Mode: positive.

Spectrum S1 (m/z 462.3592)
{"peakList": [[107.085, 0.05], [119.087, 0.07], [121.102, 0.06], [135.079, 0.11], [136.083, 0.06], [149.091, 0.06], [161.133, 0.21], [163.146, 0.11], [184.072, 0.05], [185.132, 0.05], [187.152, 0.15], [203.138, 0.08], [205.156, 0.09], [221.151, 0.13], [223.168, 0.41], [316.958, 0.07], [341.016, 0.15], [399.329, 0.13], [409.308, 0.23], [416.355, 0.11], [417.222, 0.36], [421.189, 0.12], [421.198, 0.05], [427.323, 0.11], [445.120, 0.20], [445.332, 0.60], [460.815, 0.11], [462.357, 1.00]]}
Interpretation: Ion formula probably C28H48NO4+. tR 74 s.

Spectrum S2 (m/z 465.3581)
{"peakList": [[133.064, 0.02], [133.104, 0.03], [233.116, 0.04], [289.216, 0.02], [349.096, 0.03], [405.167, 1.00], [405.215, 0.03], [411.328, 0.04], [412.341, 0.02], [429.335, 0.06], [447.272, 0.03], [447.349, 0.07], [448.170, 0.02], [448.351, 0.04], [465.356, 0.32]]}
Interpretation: Ion formula probably C28H49O5+. This scan alone may not settle the call. tR 76 s.

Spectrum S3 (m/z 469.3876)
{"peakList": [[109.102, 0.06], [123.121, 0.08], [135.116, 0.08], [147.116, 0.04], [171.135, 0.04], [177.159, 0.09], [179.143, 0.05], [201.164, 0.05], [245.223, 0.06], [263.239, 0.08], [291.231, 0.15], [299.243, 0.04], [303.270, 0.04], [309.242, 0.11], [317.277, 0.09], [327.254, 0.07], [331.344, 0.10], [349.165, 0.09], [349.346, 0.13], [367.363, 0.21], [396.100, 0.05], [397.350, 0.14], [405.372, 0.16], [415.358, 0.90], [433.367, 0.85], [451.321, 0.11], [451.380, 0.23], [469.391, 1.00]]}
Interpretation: Ion C28H53O5+, likely [M+H]+ of C28H52O5; structure open. Estimated probability 0.85. tR 81 s.
Peak formulas, by exact mass: m/z 469.391 C28H53O5+ (precursor) | m/z 451.380 C28H51O4+ | m/z 433.367 C28H49O3+ | m/z 415.358 C28H47O2+ | m/z 405.372 C27H49O2+ | m/z 349.346 C24H45O+ | m/z 327.254 C19H35O4+ | m/z 309.242 C19H33O3+ | m/z 201.164 C15H21+ | m/z 179.143 C12H19O+ | m/z 147.116 C11H15+ | m/z 135.116 C10H15+ | m/z 109.102 C8H13+

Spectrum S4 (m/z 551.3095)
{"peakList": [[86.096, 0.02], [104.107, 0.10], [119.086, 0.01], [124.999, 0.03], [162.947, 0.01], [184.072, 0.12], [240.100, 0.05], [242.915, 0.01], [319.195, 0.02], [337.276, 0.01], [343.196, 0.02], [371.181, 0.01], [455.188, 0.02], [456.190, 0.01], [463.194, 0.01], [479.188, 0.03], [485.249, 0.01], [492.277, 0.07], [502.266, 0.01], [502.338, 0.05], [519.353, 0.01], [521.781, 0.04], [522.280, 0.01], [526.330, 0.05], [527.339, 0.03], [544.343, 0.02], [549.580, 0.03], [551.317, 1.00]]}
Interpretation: Small ions: 119.086 C9H11+, 104.107 C5H14NO+, 86.096 C5H12N+. No formula scored well. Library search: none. tR 82 s.

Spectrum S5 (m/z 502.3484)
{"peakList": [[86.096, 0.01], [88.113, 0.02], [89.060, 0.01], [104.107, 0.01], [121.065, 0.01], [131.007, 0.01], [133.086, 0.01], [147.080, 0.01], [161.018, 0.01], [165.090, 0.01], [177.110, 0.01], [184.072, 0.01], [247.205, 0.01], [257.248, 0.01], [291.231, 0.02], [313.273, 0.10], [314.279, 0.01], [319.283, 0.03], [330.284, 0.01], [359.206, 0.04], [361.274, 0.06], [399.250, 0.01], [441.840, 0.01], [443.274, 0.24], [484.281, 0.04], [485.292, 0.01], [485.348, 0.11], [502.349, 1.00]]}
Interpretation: Neutral losses: C3H9N to 443.274. Small ions: 104.107 C5H14NO+, 88.113 C5H14N+. No formula scored well. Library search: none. tR 91 s.

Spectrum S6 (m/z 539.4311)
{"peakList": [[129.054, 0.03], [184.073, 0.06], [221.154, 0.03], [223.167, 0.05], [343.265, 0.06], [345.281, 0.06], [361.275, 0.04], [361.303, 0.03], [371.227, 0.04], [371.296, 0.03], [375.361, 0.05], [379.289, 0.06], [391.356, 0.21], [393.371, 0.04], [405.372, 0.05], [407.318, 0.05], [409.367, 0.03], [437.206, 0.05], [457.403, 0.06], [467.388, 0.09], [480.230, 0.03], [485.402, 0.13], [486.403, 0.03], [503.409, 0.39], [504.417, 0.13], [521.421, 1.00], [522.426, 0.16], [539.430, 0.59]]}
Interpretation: Ion C32H59O6+, likely [M+H]+ of C32H58O6; structure open. Estimated probability 0.71. tR 92 s.
Candidates for C32H58O6 [M+H]+, with the chance of each: 13,20-dioxodotriacontanedioic acid, O=C(O)CCCCCCCCCCCC(=O)CCCCCCC(=O)CCCCCCCCCCCC(=O)O 0.11 | none of these 0.89
Peak formulas, by exact mass: m/z 539.430 C32H59O6+ (precursor) | m/z 521.421 C32H57O5+ | m/z 503.409 C32H55O4+ | m/z 485.402 C32H53O3+ | m/z 467.388 C32H51O2+ | m/z 457.403 C31H53O2+ | m/z 407.318 C25H43O4+ | m/z 405.372 C27H49O2+ | m/z 391.356 C26H47O2+ | m/z 375.361 C26H47O+ | m/z 223.167 C14H23O2+

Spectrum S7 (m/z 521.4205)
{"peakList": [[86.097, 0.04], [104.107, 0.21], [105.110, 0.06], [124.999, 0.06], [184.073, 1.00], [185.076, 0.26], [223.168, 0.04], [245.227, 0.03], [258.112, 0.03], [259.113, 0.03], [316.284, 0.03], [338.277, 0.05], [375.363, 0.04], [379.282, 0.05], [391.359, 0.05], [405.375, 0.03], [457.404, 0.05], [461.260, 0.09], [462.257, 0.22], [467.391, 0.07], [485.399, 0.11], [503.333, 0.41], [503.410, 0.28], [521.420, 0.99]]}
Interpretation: Neutral losses: H2O to 503.410, 2 H2O to 485.399. Small ions: 104.107 C5H14NO+. No formula scored well. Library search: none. tR 94 s.

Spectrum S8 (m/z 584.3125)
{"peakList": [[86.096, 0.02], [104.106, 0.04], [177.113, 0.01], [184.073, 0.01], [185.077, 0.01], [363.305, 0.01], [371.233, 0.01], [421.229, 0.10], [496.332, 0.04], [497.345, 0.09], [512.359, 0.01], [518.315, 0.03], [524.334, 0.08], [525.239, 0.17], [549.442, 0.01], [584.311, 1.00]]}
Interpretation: A weak lead: LPC 20:3, C28H52NO7P, [M+K]+. Another ion of the same compound would help confirm this. Estimated probability 0.55. tR 97 s.
Peak formulas, by exact mass: m/z 584.311 C28H52KNO7P+ (precursor) | m/z 525.239 C25H43KO7P+ | m/z 496.332 C26H52KNO3P+ | m/z 104.106 C5H14NO+ | m/z 86.096 C5H12N+

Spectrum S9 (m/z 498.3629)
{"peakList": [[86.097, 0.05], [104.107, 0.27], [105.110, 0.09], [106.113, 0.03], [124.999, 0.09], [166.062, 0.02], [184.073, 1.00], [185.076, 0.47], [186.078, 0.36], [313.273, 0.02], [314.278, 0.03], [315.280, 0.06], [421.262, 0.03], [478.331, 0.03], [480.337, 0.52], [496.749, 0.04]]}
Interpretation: Small ions: 104.107 C5H14NO+, 86.097 C5H12N+. No formula scored well. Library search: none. tR 99 s.

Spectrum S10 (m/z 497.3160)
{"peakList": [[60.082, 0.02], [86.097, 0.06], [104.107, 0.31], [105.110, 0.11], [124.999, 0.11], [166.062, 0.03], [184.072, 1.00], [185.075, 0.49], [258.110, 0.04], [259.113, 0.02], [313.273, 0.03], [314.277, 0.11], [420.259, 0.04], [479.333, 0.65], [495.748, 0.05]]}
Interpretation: Small ions: 104.107 C5H14NO+, 86.097 C5H12N+. No formula scored well. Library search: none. tR 102 s.

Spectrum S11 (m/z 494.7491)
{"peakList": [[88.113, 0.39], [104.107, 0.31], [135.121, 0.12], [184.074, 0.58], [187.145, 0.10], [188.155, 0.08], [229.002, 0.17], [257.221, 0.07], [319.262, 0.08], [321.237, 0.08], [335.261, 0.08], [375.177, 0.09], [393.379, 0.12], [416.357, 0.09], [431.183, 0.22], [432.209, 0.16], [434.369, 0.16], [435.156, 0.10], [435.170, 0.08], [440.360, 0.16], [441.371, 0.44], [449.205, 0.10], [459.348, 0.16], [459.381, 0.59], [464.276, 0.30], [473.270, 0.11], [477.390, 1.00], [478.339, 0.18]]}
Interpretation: Small ions: 104.107 C5H14NO+, 88.113 C5H14N+. No formula scored well. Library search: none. tR 105 s.

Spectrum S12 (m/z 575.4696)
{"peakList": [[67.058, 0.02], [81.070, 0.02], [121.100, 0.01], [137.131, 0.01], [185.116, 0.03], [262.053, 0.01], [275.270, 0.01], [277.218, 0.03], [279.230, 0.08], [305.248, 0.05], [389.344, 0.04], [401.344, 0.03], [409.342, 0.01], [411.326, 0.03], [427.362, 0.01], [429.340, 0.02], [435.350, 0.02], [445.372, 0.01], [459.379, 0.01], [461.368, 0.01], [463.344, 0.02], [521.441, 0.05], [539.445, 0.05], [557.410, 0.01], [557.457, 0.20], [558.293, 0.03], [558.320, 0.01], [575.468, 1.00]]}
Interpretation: Ion formula probably C36H63O5+. Estimated probability 0.79. tR 108 s.
Peak formulas, by exact mass: m/z 575.468 C36H63O5+ (precursor) | m/z 557.457 C36H61O4+ | m/z 539.445 C36H59O3+ | m/z 463.344 C28H47O5+ | m/z 459.379 C30H51O3+ | m/z 435.350 C27H47O4+ | m/z 401.344 C27H45O2+ | m/z 389.344 C26H45O2+ | m/z 305.248 C20H33O2+ | m/z 279.230 C18H31O2+ | m/z 277.218 C18H29O2+ | m/z 185.116 C10H17O3+ | m/z 137.131 C10H17+ | m/z 121.100 C9H13+ | m/z 81.070 C6H9+

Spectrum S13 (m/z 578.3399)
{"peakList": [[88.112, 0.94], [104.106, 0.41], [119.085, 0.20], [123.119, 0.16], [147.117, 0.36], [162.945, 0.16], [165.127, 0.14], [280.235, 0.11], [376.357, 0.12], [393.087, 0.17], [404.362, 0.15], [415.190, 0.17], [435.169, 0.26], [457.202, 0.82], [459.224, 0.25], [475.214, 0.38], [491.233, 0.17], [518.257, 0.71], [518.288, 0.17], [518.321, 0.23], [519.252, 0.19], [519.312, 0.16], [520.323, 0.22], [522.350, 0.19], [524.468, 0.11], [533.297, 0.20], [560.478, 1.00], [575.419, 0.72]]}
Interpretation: Small ions: 147.117 C11H15+, 119.085 C9H11+, 104.106 C5H14NO+, 88.112 C5H14N+. No formula scored well. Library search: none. tR 118 s.

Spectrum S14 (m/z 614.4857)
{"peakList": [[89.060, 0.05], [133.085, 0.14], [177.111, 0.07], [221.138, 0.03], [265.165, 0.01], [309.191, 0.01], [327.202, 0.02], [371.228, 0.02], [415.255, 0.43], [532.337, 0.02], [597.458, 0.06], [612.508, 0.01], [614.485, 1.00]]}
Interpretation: Ion C31H68NO10+, likely [M+NH4]+ of C31H64O10; structure open. Estimated probability 0.85. tR 119 s.
Candidates for C31H64O10 [M+NH4]+, with the chance of each: CCCCCCCCCCCCCOCCOCCOCCOCCOCCOCCOCCOCCOCCO 0.05 | CCCCCCCC(CCCCC)OCCOCCOCCOCCOCCOCCOCCOCCOCCO 0.05 | CCCCCCCCCCCC(C)OCCOCCOCCOCCOCCOCCOCCOCCOCCO (in silico) 0.03 | none of these 0.87
Peak formulas, by exact mass: m/z 614.485 C31H68NO10+ (precursor) | m/z 597.458 C31H65O10+ | m/z 415.255 C18H39O10+ | m/z 371.228 C16H35O9+ | m/z 221.138 C10H21O5+ | m/z 177.111 C8H17O4+ | m/z 133.085 C6H13O3+ | m/z 89.060 C4H9O2+

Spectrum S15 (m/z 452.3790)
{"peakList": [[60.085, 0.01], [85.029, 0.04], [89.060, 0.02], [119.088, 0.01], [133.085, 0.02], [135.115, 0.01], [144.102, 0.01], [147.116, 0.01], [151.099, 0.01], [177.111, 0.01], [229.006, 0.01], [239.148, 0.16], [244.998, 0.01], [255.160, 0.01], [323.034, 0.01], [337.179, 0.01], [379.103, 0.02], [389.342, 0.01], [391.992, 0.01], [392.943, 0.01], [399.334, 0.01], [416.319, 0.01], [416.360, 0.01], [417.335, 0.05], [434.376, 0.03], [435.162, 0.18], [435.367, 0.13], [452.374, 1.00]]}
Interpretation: Small ions: 89.060 C4H9O2+, 85.029 C4H5O2+. No formula scored well. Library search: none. tR 123 s.

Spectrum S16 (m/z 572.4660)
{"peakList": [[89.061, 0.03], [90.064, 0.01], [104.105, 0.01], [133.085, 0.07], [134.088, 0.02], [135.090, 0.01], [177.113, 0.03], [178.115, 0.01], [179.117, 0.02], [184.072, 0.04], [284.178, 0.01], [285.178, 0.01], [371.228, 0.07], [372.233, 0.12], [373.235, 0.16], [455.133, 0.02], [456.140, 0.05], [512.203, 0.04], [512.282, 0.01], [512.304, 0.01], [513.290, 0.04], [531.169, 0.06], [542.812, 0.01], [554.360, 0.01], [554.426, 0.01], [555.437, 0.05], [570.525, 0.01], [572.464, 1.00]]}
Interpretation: Ion formula probably C29H64NO9+. What was isolated is the M+2 isotope of that ion. tR 124 s.

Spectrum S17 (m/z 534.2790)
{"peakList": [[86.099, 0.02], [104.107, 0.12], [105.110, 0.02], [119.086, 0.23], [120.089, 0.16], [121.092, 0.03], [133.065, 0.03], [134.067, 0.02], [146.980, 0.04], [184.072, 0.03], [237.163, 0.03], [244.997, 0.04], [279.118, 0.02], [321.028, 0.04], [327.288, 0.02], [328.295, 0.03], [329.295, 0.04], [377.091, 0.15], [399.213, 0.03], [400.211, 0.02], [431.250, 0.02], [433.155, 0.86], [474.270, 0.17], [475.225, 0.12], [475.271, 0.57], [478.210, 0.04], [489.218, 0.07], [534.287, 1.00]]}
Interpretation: Small ions: 119.086 C9H11+, 104.107 C5H14NO+. Ranked ion formulas (unconfirmed): C29H41KN3O4+, score 0.39. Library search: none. tR 128 s.

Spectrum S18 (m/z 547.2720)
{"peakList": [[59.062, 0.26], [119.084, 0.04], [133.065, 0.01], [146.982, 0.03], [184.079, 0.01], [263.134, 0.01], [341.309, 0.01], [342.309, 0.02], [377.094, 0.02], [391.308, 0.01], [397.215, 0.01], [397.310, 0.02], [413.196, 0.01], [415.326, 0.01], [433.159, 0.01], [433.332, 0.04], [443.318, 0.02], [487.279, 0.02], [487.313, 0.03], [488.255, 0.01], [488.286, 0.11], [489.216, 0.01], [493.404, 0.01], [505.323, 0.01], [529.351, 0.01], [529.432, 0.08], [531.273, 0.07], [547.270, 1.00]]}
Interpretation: Ion formula probably C25H45N2O7P2+. Another ion of the same compound would help confirm this. tR 128 s.

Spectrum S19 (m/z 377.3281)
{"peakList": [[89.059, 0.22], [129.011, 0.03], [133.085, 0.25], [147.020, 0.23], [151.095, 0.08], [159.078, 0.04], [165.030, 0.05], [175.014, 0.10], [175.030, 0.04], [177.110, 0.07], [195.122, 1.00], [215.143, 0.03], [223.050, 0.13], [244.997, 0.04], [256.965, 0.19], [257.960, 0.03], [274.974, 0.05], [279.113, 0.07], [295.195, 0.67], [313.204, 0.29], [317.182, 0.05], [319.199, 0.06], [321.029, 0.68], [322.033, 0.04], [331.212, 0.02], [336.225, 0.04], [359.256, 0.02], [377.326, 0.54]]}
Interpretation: Tentatively 2-[2-[2-(2-tridecoxyethoxy)ethoxy]ethoxy]ethanol, CCCCCCCCCCCCCOCCOCCOCCOCCO or a related isomer (C21H44O5, [M+H]+). tR 130 s.

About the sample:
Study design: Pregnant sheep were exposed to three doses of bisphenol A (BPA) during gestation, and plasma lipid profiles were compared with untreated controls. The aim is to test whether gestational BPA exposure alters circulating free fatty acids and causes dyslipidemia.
Run type: pooled QC
Study: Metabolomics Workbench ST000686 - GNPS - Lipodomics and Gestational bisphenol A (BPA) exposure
